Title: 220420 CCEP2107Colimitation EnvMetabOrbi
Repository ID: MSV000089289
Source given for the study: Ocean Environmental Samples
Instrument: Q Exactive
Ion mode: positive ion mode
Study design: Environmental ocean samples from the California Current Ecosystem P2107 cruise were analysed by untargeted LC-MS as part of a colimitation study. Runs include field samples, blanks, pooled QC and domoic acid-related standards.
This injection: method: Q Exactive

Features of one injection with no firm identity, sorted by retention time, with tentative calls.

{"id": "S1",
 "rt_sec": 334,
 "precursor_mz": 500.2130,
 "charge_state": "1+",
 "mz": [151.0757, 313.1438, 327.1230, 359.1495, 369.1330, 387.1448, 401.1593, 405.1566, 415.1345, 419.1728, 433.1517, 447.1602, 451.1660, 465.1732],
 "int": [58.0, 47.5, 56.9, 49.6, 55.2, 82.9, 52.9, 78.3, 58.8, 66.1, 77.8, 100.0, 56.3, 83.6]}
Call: Ion formula C23H34NO11+; adduct and structure open.

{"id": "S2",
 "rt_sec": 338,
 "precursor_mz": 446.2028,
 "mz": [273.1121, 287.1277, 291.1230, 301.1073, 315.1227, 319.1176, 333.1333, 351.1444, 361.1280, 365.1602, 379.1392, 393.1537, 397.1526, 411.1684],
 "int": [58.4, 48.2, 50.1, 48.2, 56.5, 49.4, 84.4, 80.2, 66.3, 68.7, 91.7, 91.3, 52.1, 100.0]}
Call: Likely formula C20H28O10 ([M+NH4]+, ion C20H32NO10+).
Fragment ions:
- 287.1277 = C17H19O4+ loss of C3H13NO6
- 301.1073 = C17H17O5+ loss of C3H15NO5
- 315.1227 = C18H19O5+ loss of C2H13NO5
- 319.1176 = C17H19O6+ loss of C3H13NO4
- 333.1333 = C18H21O6+ loss of C2H11NO4
- 351.1444 = C18H23O7+ loss of C2H9NO3
- 361.1280 = C19H21O7+ loss of CH11NO3
- 365.1602 = C19H25O7+ loss of CH7NO3
- 379.1392 = C19H23O8+ loss of CH9NO2
- 393.1537 = C20H25O8+ loss of 2 H2O + NH3

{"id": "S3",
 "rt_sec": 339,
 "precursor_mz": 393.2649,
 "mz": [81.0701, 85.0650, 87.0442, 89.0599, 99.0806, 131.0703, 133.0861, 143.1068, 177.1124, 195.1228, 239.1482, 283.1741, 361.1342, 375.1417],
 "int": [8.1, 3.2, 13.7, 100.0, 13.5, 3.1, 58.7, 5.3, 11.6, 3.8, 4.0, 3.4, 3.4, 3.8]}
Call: Small ions: 143.1068 C8H15O2+, 133.0861 C6H13O3+, 99.0806 C6H11O+, 89.0599 C4H9O2+, 87.0442 C4H7O2+, 81.0701 C6H9+. Ranked ion formulas (unconfirmed): C23H37O5+ (69% of fragment height). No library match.

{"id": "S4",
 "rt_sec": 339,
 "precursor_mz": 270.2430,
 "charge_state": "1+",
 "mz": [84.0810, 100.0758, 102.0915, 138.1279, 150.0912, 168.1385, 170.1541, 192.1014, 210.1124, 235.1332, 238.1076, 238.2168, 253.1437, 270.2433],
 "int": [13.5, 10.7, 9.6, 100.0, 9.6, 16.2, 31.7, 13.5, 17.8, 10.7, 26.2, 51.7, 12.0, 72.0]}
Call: Likely formula C16H31NO2 ([M+H]+, ion C16H32NO2+).
Fragment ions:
- 84.0810 = C5H10N+ loss of C11H22O2
- 100.0758 = C5H10NO+ loss of C11H22O
- 102.0915 = C5H12NO+ loss of C11H20O
- 138.1279 = C9H16N+ loss of C7H16O2
- 168.1385 = C10H18NO+ loss of C6H14O
- 170.1541 = C10H20NO+ loss of C6H12O
- 238.2168 = C15H28NO+ loss of CH4O
- 270.2433 = precursor

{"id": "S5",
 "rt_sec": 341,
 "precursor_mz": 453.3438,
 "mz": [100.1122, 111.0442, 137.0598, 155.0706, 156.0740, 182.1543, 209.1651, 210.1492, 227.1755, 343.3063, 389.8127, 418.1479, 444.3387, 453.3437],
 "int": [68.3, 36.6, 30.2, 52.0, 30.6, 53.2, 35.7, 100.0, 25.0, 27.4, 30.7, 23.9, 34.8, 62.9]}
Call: Best ion formula, uncertain: C24H45N4O4+.
Fragment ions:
- 100.1122 = C6H14N+
- 111.0442 = C6H7O2+
- 137.0598 = C8H9O2+
- 155.0706 = C8H11O3+
- 182.1543 = C11H20NO+
- 209.1651 = C12H21N2O+
- 210.1492 = C12H20NO2+
- 227.1755 = C12H23N2O2+
- 343.3063 = C18H39N4O2+ loss of C6H6O2
- 453.3437 = precursor

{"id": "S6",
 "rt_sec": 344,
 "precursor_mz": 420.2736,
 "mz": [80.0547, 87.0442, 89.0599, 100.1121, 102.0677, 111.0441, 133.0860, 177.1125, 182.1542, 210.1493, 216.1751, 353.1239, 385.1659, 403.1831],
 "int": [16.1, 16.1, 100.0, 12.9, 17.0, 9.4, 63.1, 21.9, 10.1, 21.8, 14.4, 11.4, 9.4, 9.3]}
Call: Small ions: 133.0860 C6H13O3+, 111.0441 C6H7O2+, 100.1121 C6H14N+, 89.0599 C4H9O2+, 87.0442 C4H7O2+. Ranked ion formulas (unconfirmed): C24H38NO5+ (69% of fragment height). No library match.

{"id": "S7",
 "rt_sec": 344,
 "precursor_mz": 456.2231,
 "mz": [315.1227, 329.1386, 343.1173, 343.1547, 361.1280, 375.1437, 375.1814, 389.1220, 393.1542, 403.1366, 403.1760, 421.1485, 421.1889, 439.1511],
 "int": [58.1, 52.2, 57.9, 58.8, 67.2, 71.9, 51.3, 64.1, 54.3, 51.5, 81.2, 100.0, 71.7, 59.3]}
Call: Likely formula C22H30O9 ([M+NH4]+, ion C22H34NO9+).

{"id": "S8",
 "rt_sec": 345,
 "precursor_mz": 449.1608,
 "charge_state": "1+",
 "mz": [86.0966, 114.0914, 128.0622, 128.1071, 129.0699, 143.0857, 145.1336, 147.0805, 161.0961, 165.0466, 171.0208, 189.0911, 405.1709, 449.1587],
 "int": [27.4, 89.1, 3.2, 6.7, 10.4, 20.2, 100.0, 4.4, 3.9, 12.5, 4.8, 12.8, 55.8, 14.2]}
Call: Best ion formula, uncertain: C20H31Cl2N2O5+.
Fragment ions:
- 86.0966 = C5H12N+
- 114.0914 = C6H12NO+
- 128.1071 = C7H14NO+
- 129.0699 = C10H9+
- 143.0857 = C11H11+
- 145.1336 = C7H17N2O+
- 147.0805 = C10H11O+
- 165.0466 = C10H10Cl+
- 171.0208 = C8H8ClO2+
- 189.0911 = C12H13O2+
- 405.1709 = C19H31Cl2N2O3+ loss of CO2
- 449.1587 = precursor

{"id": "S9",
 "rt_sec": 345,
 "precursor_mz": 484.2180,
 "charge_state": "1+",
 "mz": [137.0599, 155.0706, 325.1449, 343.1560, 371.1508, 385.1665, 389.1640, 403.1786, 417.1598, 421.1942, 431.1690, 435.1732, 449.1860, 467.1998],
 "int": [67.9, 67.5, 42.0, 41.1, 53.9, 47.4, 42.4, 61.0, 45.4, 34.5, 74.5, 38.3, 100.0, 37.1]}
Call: Ion formula C23H34NO10+; adduct and structure open.

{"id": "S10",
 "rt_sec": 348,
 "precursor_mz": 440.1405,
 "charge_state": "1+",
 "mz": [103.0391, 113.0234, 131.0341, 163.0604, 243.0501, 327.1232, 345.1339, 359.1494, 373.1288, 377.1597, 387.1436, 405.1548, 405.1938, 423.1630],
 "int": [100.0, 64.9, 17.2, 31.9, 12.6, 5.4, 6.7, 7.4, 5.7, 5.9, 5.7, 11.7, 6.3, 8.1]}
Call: Likely formula C16H22O13 ([M+NH4]+, ion C16H26NO13+).
Fragment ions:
- 103.0391 = C4H7O3+
- 113.0234 = C5H5O3+
- 131.0341 = C5H7O4+
- 163.0604 = C6H11O5+
- 243.0501 = C10H11O7+ loss of C6H15NO6

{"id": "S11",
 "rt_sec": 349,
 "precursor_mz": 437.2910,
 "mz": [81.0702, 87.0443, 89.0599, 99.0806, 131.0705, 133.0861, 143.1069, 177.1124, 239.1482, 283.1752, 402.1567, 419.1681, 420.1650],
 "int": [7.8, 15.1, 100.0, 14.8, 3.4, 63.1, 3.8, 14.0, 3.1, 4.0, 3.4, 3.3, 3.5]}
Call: Small ions: 133.0861 C6H13O3+, 99.0806 C6H11O+, 89.0599 C4H9O2+, 87.0443 C4H7O2+, 81.0702 C6H9+. Ranked ion formulas (unconfirmed): C25H41O6+ (69% of fragment height). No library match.

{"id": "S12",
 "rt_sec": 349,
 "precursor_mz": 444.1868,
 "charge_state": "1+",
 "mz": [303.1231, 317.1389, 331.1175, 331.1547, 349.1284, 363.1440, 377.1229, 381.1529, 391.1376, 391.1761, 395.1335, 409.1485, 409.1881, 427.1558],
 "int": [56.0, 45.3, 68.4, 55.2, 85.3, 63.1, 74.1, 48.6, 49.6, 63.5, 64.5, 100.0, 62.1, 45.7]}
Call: Likely formula C20H26O10 ([M+NH4]+, ion C20H30NO10+).
Fragment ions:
- 303.1231 = C17H19O5+ loss of C3H11NO5
- 317.1389 = C18H21O5+ loss of C2H9NO5
- 331.1175 = C18H19O6+ loss of C2H11NO4
- 331.1547 = C19H23O5+ loss of CH7NO5
- 349.1284 = C18H21O7+ loss of C2H9NO3
- 363.1440 = C19H23O7+ loss of CH7NO3
- 377.1229 = C19H21O8+ loss of CH9NO2
- 395.1335 = C19H23O9+ loss of CH7NO

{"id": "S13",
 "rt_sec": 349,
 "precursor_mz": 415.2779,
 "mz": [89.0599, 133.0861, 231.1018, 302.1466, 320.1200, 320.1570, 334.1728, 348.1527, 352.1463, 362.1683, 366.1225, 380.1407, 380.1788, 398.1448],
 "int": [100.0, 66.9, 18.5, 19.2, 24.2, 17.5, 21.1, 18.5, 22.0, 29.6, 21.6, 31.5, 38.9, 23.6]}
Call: Small ions: 133.0861 C6H13O3+, 89.0599 C4H9O2+. Formula: undetermined. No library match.

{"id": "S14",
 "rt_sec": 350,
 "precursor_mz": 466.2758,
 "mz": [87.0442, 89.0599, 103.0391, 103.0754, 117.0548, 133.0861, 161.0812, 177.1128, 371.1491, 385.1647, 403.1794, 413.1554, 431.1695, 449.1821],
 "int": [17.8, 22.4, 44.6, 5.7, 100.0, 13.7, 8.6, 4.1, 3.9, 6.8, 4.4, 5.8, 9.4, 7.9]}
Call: Small ions: 161.0812 C7H13O4+, 133.0861 C6H13O3+, 117.0548 C5H9O3+, 103.0754 C5H11O2+, 103.0391 C4H7O3+, 89.0599 C4H9O2+, 87.0442 C4H7O2+. Formula: undetermined. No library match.

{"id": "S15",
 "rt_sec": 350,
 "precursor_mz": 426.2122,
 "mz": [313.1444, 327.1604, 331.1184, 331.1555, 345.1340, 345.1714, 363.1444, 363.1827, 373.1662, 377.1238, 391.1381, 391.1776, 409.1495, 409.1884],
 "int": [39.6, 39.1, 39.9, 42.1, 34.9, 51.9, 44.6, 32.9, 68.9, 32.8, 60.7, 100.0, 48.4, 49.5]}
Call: Ion formula C21H32NO8+; adduct and structure open.
